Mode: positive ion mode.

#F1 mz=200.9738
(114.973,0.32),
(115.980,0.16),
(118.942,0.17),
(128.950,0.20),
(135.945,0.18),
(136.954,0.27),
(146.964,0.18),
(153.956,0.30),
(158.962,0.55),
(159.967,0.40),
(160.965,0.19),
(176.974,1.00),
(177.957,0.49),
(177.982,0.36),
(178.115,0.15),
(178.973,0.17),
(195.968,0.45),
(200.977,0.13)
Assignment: Likely inorganic or metal-containing ion. (p = 0.80). Retention time: 14.9 min.

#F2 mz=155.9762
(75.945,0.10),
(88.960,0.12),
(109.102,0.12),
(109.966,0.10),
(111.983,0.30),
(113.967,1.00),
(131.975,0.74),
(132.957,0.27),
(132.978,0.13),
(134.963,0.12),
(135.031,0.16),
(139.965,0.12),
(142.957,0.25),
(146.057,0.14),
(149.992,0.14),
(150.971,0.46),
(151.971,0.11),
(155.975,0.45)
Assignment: Reads as iron adduct ion (FeC4H6NO2+). This scan alone may not settle the call. (p = 0.93). Retention time: 14.9 min.

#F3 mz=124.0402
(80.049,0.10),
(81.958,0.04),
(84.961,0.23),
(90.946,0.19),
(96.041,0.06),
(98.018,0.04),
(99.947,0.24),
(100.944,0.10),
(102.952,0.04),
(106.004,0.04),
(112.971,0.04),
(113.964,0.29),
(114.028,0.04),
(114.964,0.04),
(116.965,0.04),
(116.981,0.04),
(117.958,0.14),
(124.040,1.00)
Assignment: Likely inorganic or metal-containing ion. This scan alone may not settle the call. (p = 0.78). Retention time: 15.0 min.

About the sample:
Organism: Mus musculus
Acquired on: maXis
Preparation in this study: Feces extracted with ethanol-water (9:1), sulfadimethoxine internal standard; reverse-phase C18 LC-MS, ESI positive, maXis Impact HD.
Health: NASH, adenomas, CD8KO
Antibiotics: none
Treatment: normal chow diet
Material: feces
Extract: ethanol-water (9:1)
Method: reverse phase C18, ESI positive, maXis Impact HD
Strain: C57Bl/6
Time: 11 months
Genotype: Cd8a knockout
Data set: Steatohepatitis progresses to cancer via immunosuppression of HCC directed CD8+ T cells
